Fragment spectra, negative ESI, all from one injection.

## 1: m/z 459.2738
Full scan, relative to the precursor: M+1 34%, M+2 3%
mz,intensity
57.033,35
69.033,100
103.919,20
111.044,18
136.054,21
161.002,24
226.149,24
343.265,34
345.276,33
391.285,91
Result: Tentative composition C25H40NaO6-. Another ion of the same compound would help confirm this. Estimated probability 0.73. RT 7.3 min. CE 60.
Peak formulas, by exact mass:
  343.265 C23H35O2-
  136.054 C8H8O2-•
  111.044 C4H8NaO2-
  69.033 C2H6NaO-

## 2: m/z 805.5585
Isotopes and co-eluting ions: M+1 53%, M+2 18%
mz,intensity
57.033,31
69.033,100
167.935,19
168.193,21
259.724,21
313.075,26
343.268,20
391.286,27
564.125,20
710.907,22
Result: The ion is C48H78NaO8-. Another ion of the same compound would help confirm this. RT 7.3 min. CE 60.

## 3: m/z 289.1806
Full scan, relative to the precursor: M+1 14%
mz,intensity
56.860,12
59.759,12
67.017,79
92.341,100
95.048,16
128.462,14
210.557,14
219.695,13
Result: Tentative composition C18H25O3-. Some main peaks are unassigned, so the spectrum may be mixed. RT 7.3 min. CE 60.

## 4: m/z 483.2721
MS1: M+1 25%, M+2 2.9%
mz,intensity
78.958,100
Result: Tentative composition C22H44O9P-. A better scan would help confirm this. RT 7.3 min. CE 60.

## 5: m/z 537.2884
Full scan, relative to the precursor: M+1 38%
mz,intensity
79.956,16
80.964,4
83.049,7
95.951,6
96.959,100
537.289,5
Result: Tentative composition C27H46NaO7S-. Another ion of the same compound would help confirm this. Some main peaks are unassigned, so the spectrum may be mixed. RT 7.3 min. CE 60.

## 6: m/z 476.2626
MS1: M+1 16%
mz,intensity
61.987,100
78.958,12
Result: Tentative composition C24H39NNaO7-. Another ion of the same compound would help confirm this. RT 7.3 min. CE 60.

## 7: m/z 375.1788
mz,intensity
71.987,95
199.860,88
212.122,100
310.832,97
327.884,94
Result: Tentative composition C19H28NaO6-. Another ion of the same compound would help confirm this. Some main peaks are unassigned, so the spectrum may be mixed. RT 7.4 min. CE 60.

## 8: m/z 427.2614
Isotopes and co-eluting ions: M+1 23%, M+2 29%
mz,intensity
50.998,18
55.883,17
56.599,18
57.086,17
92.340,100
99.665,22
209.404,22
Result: Tentative composition C24H40ClO4-. Another ion of the same compound would help confirm this. Some main peaks are unassigned, so the spectrum may be mixed. RT 7.4 min. CE 60.

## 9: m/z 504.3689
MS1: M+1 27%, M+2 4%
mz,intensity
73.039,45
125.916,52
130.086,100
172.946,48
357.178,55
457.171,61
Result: Tentative composition C30H50NO5-. A better scan would help confirm this. Some main peaks are unassigned, so the spectrum may be mixed. RT 7.5 min. CE 60.

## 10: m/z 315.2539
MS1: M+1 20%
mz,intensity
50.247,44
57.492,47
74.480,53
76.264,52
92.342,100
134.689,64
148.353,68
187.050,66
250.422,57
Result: The ion is C18H35O4-. A better scan would help confirm this. Some main peaks are unassigned, so the spectrum may be mixed. RT 7.5 min. CE 60.

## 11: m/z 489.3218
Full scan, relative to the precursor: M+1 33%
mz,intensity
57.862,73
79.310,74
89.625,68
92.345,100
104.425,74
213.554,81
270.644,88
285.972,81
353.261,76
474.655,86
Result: Tentative composition C29H45O6-. Some main peaks are unassigned, so the spectrum may be mixed. RT 7.5 min. CE 60.

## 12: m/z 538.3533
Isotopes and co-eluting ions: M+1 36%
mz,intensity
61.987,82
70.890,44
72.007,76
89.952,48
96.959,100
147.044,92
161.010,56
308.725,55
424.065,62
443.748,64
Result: Tentative composition C33H48NO5-. A better scan would help confirm this. Some main peaks are unassigned, so the spectrum may be mixed. RT 7.6 min. CE 60.

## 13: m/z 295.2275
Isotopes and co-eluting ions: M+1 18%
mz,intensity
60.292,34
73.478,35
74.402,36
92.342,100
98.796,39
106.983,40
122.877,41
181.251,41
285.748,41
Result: Tentative composition C18H31O3-. Some main peaks are unassigned, so the spectrum may be mixed. RT 7.6 min. CE 60.

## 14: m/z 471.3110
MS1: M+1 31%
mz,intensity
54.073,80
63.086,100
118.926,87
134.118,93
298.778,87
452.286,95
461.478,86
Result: Tentative composition C29H43O5-. A better scan would help confirm this. Some main peaks are unassigned, so the spectrum may be mixed. RT 7.6 min. CE 60.

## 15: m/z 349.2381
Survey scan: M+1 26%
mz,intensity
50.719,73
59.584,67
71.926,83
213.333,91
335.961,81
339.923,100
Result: Tentative composition C21H33O4-. Some main peaks are unassigned, so the spectrum may be mixed. RT 7.7 min. CE 60.

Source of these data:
Organism: Rattus norvegicus
Instrument: Thermo Q Exactive Orbitrap
Preparation in this study: Feces (100 mg) extracted with 75% methanol, sonicated, centrifuged and filtered; reversed-phase UPLC HSS T3 column, Thermo Q Exactive Orbitrap.
Time: 2 weeks
Dose: 100 mg/kg body weight
Material: feces
Health: CCl4-induced liver fibrosis
Sample metadata: sample source: Sily
Title: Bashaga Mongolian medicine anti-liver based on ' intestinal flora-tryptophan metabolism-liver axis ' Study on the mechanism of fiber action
